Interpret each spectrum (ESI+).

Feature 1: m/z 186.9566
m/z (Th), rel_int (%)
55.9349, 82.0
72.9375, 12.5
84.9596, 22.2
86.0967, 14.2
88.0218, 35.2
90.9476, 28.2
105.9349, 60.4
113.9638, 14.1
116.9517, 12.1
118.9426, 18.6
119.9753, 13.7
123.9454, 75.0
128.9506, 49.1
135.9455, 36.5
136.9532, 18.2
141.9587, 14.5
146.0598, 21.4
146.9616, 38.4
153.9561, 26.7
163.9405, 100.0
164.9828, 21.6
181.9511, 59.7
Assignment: Reads as inorganic or metal-containing ion. Retention time: 1.4 min.

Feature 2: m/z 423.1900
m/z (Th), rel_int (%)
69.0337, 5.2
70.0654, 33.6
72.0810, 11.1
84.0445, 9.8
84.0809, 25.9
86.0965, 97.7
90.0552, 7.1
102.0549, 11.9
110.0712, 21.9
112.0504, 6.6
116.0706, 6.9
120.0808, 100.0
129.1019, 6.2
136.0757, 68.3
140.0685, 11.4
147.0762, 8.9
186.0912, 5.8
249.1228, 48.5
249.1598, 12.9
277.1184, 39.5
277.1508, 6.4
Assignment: C19H27N4O7+; most likely C19H26N4O7 as [M+H]+. No structure assigned. Retention time: 1.4 min.
Assigned peaks: m/z 69.0337 C4H5O+; m/z 70.0654 C4H8N+; m/z 72.0810 C4H10N+; m/z 84.0445 C4H6NO+; m/z 84.0809 C5H10N+; m/z 86.0965 C5H12N+; m/z 90.0552 C3H8NO2+; m/z 102.0549 C4H8NO2+; m/z 110.0712 C5H8N3+; m/z 112.0504 C4H6N3O+; m/z 116.0706 C5H10NO2+; m/z 120.0808 C8H10N+; m/z 129.1019 C6H13N2O+; m/z 136.0757 C8H10NO+; m/z 140.0685 C5H8N4O+•; m/z 147.0762 C5H11N2O3+; m/z 186.0912 C12H12NO+; m/z 249.1228 C13H17N2O3+; m/z 249.1598 C14H21N2O2+; m/z 277.1184 C14H17N2O4+; m/z 277.1508 C10H21N4O5+
Chance of each structure for C19H26N4O7 [M+H]+: Phe-Glu-Gln, NC(=O)CCC(NC(=O)C(CCC(=O)O)NC(=O)C(N)Cc1ccccc1)C(=O)O: 0.15; Phe-Gln-Glu, NC(=O)CCC(NC(=O)C(N)Cc1ccccc1)C(=O)NC(CCC(=O)O)C(=O)O: 0.04; none of these: 0.81

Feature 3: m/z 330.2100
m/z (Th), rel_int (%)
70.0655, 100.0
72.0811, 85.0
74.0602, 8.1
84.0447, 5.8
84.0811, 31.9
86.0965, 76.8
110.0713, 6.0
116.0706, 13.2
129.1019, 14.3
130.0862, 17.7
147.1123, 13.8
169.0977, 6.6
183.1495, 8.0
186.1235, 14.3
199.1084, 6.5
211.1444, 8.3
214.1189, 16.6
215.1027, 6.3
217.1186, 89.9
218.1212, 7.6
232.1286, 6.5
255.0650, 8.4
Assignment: Tentative composition C13H32NO8+. The call may need more than this one scan. Retention time: 1.4 min.

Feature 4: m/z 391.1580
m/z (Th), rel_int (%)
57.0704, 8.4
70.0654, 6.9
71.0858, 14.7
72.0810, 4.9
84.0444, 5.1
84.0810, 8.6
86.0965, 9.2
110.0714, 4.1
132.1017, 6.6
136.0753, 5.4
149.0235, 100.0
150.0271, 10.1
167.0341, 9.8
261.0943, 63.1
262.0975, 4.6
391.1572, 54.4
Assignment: Small ions: 86.0965 C5H12N+, 84.0810 C5H10N+, 84.0444 C4H6NO+, 71.0858 C5H11+, 70.0654 C4H8N+, 57.0704 C4H9+. No confident formula. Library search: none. Retention time: 1.4 min.

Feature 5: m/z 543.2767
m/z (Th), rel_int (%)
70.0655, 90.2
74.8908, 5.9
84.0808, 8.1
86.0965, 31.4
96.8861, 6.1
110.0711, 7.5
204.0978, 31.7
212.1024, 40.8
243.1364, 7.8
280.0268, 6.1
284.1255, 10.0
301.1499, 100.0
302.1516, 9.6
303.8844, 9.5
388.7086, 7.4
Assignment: C23H39N6O9+; most likely C23H38N6O9 as [M+H]+. No structure assigned. Retention time: 1.4 min.
Assigned peaks: m/z 70.0655 C4H8N+; m/z 84.0808 C5H10N+; m/z 86.0965 C5H12N+; m/z 110.0711 C5H8N3+; m/z 204.0978 C7H14N3O4+; m/z 212.1024 C9H14N3O3+

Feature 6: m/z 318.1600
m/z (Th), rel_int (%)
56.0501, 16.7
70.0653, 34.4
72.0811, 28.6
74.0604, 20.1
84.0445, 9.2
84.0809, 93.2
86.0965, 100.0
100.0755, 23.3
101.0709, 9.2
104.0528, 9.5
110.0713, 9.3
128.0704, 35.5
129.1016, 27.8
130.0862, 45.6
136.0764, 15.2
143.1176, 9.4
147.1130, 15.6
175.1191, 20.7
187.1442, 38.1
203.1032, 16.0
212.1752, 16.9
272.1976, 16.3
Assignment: Small ions: 136.0764 C8H10NO+, 101.0709 C4H9N2O+, 86.0965 C5H12N+, 84.0809 C5H10N+, 84.0445 C4H6NO+, 74.0604 C3H8NO+, 72.0811 C4H10N+, 70.0653 C4H8N+, 56.0501 C3H6N+. Possible markers: 136.0764 (tyrosine immonium), 86.0965 (leucine or isoleucine immonium), 84.0809 (lysine or pipecolate immonium). Ranked ion formulas (unconfirmed): C12H24N5O3S+ 0.08. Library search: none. Retention time: 1.4 min.

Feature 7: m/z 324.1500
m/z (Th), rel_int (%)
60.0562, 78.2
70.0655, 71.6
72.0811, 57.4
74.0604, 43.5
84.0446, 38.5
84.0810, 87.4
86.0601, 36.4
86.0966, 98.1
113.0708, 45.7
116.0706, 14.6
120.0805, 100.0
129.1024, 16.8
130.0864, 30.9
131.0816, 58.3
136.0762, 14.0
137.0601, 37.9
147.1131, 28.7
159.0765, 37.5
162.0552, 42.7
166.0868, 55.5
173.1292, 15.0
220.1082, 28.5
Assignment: Small ions: 120.0805 C8H10N+, 116.0706 C5H10NO2+, 113.0708 C5H9N2O+, 86.0966 C5H12N+, 86.0601 C4H8NO+, 84.0810 C5H10N+, 84.0446 C4H6NO+, 74.0604 C3H8NO+, 72.0811 C4H10N+, 70.0655 C4H8N+. Possible markers: 120.0805 (phenylalanine immonium), 86.0966 (leucine or isoleucine immonium), 84.0810 (lysine or pipecolate immonium). No confident formula. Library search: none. Retention time: 1.4 min.

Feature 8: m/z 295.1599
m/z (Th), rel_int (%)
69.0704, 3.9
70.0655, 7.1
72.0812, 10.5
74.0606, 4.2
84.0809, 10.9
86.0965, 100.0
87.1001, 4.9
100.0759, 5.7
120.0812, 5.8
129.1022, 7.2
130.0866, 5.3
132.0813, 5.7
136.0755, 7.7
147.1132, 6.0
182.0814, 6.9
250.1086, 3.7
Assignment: Small ions: 132.0813 C9H10N+, 120.0812 C8H10N+, 86.0965 C5H12N+, 84.0809 C5H10N+, 72.0812 C4H10N+, 70.0655 C4H8N+. Possible markers: 86.0965 (leucine or isoleucine immonium). No confident formula. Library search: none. Retention time: 1.4 min.

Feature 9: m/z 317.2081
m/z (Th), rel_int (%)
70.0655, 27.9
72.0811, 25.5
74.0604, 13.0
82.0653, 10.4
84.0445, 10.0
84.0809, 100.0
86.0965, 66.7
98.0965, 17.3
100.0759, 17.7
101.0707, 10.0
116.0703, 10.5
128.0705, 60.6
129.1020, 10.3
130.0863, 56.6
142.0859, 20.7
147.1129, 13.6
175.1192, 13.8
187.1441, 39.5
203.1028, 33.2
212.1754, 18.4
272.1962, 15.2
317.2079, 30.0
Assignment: C15H29N2O5+; most likely C15H28N2O5 as [M+H]+. No structure assigned. Class: Carboxylic acids and derivatives. This scan alone may not settle the call. Retention time: 1.4 min.
Assigned peaks: m/z 70.0655 C4H8N+; m/z 72.0811 C4H10N+; m/z 74.0604 C3H8NO+; m/z 82.0653 C5H8N+; m/z 84.0445 C4H6NO+; m/z 84.0809 C5H10N+; m/z 86.0965 C5H12N+; m/z 98.0965 C6H12N+; m/z 100.0759 C5H10NO+; m/z 101.0707 C4H9N2O+; m/z 116.0703 C5H10NO2+; m/z 128.0705 C6H10NO2+; m/z 129.1020 C6H13N2O+; m/z 130.0863 C6H12NO2+; m/z 142.0859 C7H12NO2+; m/z 147.1129 C6H15N2O2+; m/z 187.1441 C9H19N2O2+; m/z 203.1028 C8H15N2O4+; m/z 317.2079 C15H29N2O5+ precursor
Chance of each structure for C15H28N2O5 [M+H]+: 9-[[(1S)-5-amino-1-carboxypentyl]amino]-9-oxononanoic acid, NCCCCC(NC(=O)CCCCCCCC(=O)O)C(=O)O (in silico): 0.08; CCCCCCCC(=O)NC(C)C(=O)NC(C(=O)O)C(C)O (in silico): 0.04; 9-[[(5S)-5-amino-5-carboxypentyl]amino]-9-oxononanoic acid, NC(CCCCNC(=O)CCCCCCCC(=O)O)C(=O)O: 0.03; none of these: 0.85

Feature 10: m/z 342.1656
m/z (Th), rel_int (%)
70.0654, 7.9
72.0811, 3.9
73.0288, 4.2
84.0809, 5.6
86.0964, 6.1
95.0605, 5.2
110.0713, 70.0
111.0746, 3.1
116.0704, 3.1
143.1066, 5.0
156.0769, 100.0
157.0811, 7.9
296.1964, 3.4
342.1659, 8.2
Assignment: Small ions: 95.0605 C5H7N2+, 86.0964 C5H12N+, 84.0809 C5H10N+, 70.0654 C4H8N+. Ranked ion formulas (unconfirmed): C15H24N3O6+ 0.27. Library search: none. Retention time: 1.4 min.

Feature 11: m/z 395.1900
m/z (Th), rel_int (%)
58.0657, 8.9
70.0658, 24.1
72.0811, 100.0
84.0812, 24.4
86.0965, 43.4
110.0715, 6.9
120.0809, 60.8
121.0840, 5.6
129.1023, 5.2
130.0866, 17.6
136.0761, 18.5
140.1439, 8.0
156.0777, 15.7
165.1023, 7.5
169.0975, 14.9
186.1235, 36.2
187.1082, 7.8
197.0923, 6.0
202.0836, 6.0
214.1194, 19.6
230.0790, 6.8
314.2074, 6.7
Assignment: Likely Phe-Gln-Thr, CC(O)C(NC(=O)C(CCC(N)=O)NC(=O)C(N)Cc1ccccc1)C(=O)O or a close isomer (C18H26N4O6, [M+H]+). Retention time: 1.4 min.
Assigned peaks: m/z 58.0657 C3H8N+; m/z 70.0658 C4H8N+; m/z 72.0811 C4H10N+; m/z 84.0812 C5H10N+; m/z 86.0965 C5H12N+; m/z 110.0715 C5H8N3+; m/z 120.0809 C8H10N+; m/z 129.1023 C6H13N2O+; m/z 130.0866 C6H12NO2+; m/z 136.0761 C8H10NO+; m/z 140.1439 C9H18N+; m/z 156.0777 C6H10N3O2+; m/z 165.1023 C9H13N2O+; m/z 169.0975 C8H13N2O2+; m/z 186.1235 C8H16N3O2+; m/z 187.1082 C8H15N2O3+; m/z 197.0923 C9H13N2O3+; m/z 214.1194 C9H16N3O3+
Chance of each structure for C18H26N4O6 [M+H]+: Phe-Gln-Thr, CC(O)C(NC(=O)C(CCC(N)=O)NC(=O)C(N)Cc1ccccc1)C(=O)O: 0.70; none of these: 0.30

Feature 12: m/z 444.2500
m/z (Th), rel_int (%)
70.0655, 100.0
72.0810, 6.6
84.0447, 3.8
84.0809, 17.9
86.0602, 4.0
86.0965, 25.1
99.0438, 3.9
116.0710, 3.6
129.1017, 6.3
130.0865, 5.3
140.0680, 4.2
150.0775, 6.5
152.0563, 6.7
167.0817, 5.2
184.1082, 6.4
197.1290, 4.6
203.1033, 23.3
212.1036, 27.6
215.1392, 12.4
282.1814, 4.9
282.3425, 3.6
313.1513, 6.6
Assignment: Small ions: 86.0965 C5H12N+, 84.0809 C5H10N+, 72.0810 C4H10N+, 70.0655 C4H8N+. Possible markers: 86.0965 (leucine or isoleucine immonium), 84.0809 (lysine or pipecolate immonium), 70.0655 (proline immonium). Ranked ion formulas (unconfirmed): C24H34N3O5+ 0.20. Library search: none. Retention time: 1.4 min.

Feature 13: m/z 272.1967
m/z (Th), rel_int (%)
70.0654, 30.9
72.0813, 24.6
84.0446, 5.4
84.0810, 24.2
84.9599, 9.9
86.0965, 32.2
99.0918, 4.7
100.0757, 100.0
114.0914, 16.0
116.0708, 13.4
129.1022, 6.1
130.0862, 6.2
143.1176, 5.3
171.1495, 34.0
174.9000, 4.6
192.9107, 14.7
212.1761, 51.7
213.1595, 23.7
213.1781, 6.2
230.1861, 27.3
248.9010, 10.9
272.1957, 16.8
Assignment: Tentatively N-[4-[3-acetamidopropyl(acetyl)amino]butyl]acetamide, CC(=O)NCCCCN(CCCNC(C)=O)C(C)=O (C13H25N3O3, [M+H]+). Class: Carboxylic acids and derivatives. Retention time: 1.4 min.
Assigned peaks: m/z 70.0654 C4H8N+; m/z 72.0813 C4H10N+; m/z 84.0446 C4H6NO+; m/z 84.0810 C5H10N+; m/z 86.0965 C5H12N+; m/z 99.0918 C5H11N2+; m/z 100.0757 C5H10NO+; m/z 114.0914 C6H12NO+; m/z 116.0708 C5H10NO2+; m/z 129.1022 C6H13N2O+; m/z 130.0862 C6H12NO2+; m/z 143.1176 C7H15N2O+; m/z 171.1495 C9H19N2O+; m/z 212.1761 C11H22N3O+; m/z 213.1595 C11H21N2O2+; m/z 230.1861 C11H24N3O2+; m/z 272.1957 C13H26N3O3+ precursor
Chance of each structure for C13H25N3O3 [M+H]+: N-[4-[3-acetamidopropyl(acetyl)amino]butyl]acetamide, CC(=O)NCCCCN(CCCNC(C)=O)C(C)=O: 0.56; none of these: 0.44

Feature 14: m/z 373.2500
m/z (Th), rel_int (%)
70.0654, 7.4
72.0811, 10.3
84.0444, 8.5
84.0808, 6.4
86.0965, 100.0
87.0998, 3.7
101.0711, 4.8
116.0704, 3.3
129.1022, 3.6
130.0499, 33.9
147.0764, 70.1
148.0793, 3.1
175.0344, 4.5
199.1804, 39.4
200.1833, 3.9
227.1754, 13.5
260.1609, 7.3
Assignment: Small ions: 130.0499 C5H8NO3+, 86.0965 C5H12N+, 84.0808 C5H10N+, 84.0444 C4H6NO+, 72.0811 C4H10N+, 70.0654 C4H8N+. Possible markers: 86.0965 (leucine or isoleucine immonium). No confident formula. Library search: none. Retention time: 1.5 min.

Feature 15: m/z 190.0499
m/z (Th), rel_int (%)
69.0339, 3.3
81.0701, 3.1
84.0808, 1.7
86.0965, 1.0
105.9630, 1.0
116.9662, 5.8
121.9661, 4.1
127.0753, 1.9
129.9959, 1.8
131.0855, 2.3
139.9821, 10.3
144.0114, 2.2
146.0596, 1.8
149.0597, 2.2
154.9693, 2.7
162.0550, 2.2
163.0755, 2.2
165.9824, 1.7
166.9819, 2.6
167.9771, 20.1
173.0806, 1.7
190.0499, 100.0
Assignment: Tentative composition C10H8NO3+. Retention time: 1.5 min.

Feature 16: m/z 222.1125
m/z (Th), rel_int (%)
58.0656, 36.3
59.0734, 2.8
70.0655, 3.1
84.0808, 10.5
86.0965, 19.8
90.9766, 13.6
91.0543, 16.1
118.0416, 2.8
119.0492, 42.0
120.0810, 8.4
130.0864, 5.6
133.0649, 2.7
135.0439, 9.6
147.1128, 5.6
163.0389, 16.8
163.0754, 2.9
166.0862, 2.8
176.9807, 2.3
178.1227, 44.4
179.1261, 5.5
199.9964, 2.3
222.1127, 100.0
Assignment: Tentative composition C12H16NO3+. Retention time: 1.5 min.
Assigned peaks: m/z 58.0656 C3H8N+; m/z 70.0655 C4H8N+; m/z 84.0808 C5H10N+; m/z 86.0965 C5H12N+; m/z 91.0543 C7H7+; m/z 119.0492 C8H7O+; m/z 120.0810 C8H10N+; m/z 130.0864 C6H12NO2+; m/z 133.0649 C9H9O+; m/z 135.0439 C8H7O2+; m/z 163.0389 C9H7O3+; m/z 163.0754 C10H11O2+; m/z 166.0862 C9H12NO2+; m/z 178.1227 C11H16NO+; m/z 222.1127 C12H16NO3+ precursor

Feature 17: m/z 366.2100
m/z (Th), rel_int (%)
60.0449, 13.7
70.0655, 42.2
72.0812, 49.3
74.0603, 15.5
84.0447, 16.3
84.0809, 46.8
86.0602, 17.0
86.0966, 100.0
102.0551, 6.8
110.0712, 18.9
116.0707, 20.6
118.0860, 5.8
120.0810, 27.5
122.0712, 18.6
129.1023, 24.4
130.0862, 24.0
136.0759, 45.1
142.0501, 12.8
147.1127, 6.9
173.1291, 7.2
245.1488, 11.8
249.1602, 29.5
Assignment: Small ions: 142.0501 C6H8NO3+, 120.0810 C8H10N+, 118.0860 C5H12NO2+, 116.0707 C5H10NO2+, 102.0551 C4H8NO2+, 86.0966 C5H12N+, 86.0602 C4H8NO+, 84.0809 C5H10N+, 84.0447 C4H6NO+, 74.0603 C3H8NO+, 72.0812 C4H10N+, 70.0655 C4H8N+, 60.0449 C2H6NO+. Possible markers: 120.0810 (phenylalanine immonium), 86.0966 (leucine or isoleucine immonium), 84.0809 (lysine or pipecolate immonium). No confident formula. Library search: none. Retention time: 1.5 min.

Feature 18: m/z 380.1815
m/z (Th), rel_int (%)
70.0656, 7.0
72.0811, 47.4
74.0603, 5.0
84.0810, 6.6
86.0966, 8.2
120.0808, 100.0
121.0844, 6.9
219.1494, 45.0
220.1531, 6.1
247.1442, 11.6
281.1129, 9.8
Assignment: Tentatively Val-Phe-Asp, CC(C)C(N)C(=O)NC(Cc1ccccc1)C(=O)NC(CC(=O)O)C(=O)O or a related isomer (C18H25N3O6, [M+H]+). Class: Polypeptides. Retention time: 1.5 min.
Assigned peaks: m/z 70.0656 C4H8N+; m/z 72.0811 C4H10N+; m/z 74.0603 C3H8NO+; m/z 84.0810 C5H10N+; m/z 86.0966 C5H12N+; m/z 120.0808 C8H10N+; m/z 219.1494 C13H19N2O+; m/z 247.1442 C14H19N2O2+; m/z 281.1129 C13H17N2O5+
Chance of each structure for C18H25N3O6 [M+H]+: Val-Phe-Asp, CC(C)C(N)C(=O)NC(Cc1ccccc1)C(=O)NC(CC(=O)O)C(=O)O: 0.63; none of these: 0.37

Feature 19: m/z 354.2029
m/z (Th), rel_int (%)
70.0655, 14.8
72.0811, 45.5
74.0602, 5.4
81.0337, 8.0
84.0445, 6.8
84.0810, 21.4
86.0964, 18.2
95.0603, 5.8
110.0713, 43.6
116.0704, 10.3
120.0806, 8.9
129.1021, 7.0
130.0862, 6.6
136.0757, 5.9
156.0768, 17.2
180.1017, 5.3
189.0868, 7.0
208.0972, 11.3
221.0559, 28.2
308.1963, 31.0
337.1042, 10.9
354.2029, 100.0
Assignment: C17H28N3O5+; most likely C17H27N3O5 as [M+H]+. No structure assigned. This scan alone may not settle the call. Retention time: 1.5 min.
Assigned peaks: m/z 70.0655 C4H8N+; m/z 72.0811 C4H10N+; m/z 74.0602 C3H8NO+; m/z 81.0337 C5H5O+; m/z 84.0445 C4H6NO+; m/z 84.0810 C5H10N+; m/z 86.0964 C5H12N+; m/z 95.0603 C5H7N2+; m/z 110.0713 C5H8N3+; m/z 116.0704 C5H10NO2+; m/z 120.0806 C8H10N+; m/z 129.1021 C6H13N2O+; m/z 130.0862 C6H12NO2+; m/z 136.0757 C8H10NO+; m/z 156.0768 C6H10N3O2+; m/z 180.1017 C10H14NO2+; m/z 189.0868 C7H13N2O4+; m/z 208.0972 C11H14NO3+; m/z 308.1963 C16H26N3O3+; m/z 354.2029 C17H28N3O5+ precursor
Chance of each structure for C17H27N3O5 [M+H]+: O=C(O)CCCCCCCCCC(=O)NC(Cc1cnc[nH]1)C(=O)O (in silico): 0.16; none of these: 0.84

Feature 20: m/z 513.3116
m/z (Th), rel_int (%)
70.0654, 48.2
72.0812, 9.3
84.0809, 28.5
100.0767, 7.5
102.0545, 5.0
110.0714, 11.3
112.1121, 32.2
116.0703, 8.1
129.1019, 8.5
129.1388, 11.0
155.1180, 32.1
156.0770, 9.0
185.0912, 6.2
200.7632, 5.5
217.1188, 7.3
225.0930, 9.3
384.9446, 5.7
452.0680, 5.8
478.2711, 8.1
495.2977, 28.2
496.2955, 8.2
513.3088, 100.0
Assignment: Small ions: 129.1388 C7H17N2+, 116.0703 C5H10NO2+, 112.1121 C7H14N+, 102.0545 C4H8NO2+, 100.0767 C5H10NO+, 84.0809 C5H10N+, 72.0812 C4H10N+, 70.0654 C4H8N+. Possible markers: 84.0809 (lysine or pipecolate immonium), 70.0654 (proline immonium). No confident formula. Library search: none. Retention time: 1.5 min.

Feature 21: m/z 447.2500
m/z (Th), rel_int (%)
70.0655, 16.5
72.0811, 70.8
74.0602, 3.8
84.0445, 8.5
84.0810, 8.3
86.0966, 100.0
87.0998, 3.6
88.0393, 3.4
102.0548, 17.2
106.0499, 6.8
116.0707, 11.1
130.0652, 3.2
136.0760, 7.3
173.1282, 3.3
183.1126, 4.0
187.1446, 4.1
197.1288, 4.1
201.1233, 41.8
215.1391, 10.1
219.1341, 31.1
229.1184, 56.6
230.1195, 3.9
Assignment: Small ions: 116.0707 C5H10NO2+, 106.0499 C3H8NO3+, 102.0548 C4H8NO2+, 86.0966 C5H12N+, 84.0810 C5H10N+, 84.0445 C4H6NO+, 72.0811 C4H10N+, 70.0655 C4H8N+. Possible markers: 86.0966 (leucine or isoleucine immonium), 70.0655 (proline immonium). Ranked ion formulas (unconfirmed): C24H35N2O6+ 0.11. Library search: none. Retention time: 1.5 min.

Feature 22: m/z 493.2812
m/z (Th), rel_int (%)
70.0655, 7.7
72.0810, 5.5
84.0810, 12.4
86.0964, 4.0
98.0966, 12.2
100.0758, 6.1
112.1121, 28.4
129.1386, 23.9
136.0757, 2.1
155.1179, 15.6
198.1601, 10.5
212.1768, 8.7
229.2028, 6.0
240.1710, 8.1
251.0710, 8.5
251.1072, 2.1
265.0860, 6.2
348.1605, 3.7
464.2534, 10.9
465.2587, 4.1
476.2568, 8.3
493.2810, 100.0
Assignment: Tentatively O=C1CC2NCCCNCCCCN(CCCN1)C(=O)C1c3c(cccc32)OC1c1ccc(O)cc1 or a related isomer (C28H36N4O4, [M+H]+). Retention time: 1.6 min.
Assigned peaks: m/z 70.0655 C4H8N+; m/z 72.0810 C4H10N+; m/z 84.0810 C5H10N+; m/z 86.0964 C5H12N+; m/z 98.0966 C6H12N+; m/z 100.0758 C5H10NO+; m/z 112.1121 C7H14N+; m/z 129.1386 C7H17N2+; m/z 136.0757 C8H10NO+; m/z 155.1179 C8H15N2O+; m/z 198.1601 C10H20N3O+; m/z 212.1768 C11H22N3O+; m/z 229.2028 C11H25N4O+; m/z 240.1710 C12H22N3O2+; m/z 251.0710 C16H11O3+; m/z 251.1072 C17H15O2+; m/z 265.0860 C17H13O3+; m/z 348.1605 C22H22NO3+; m/z 464.2534 C27H34N3O4+; m/z 476.2568 C28H34N3O4+; m/z 493.2810 C28H37N4O4+ precursor
Chance of each structure for C28H36N4O4 [M+H]+: O=C1C2c3cc(ccc3OC2c2ccc(O)cc2)C2CC(O)=NCCCN1CCCCNCCCN2: 0.30; O=C1CC2NCCCNCCCCN(CCCN1)C(=O)C1c3c(cccc32)OC1c1ccc(O)cc1: 0.18; O=C1CC2NCCCNCCCCN(CCCN1)C(=O)C=Cc1ccc(O)c(c1)Oc1ccc2cc1: 0.08; none of these: 0.44

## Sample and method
Source: Mus musculus
Acquired on: Q Exactive
Preparation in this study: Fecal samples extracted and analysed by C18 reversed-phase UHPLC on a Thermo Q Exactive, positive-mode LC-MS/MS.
This injection: material: feces; strain: C57BL/6N; latitude and longitude as deposited: 42.06 N, 87.67 W; time: day 4 of sleep disruption; treatment: control (no sleep disruption); method: C18 RP UHPLC, Q Exactive, positive mode; medium: regular chow diet
Data set: ONR MouseStudy
Keywords: Sleep Disruption
MassIVE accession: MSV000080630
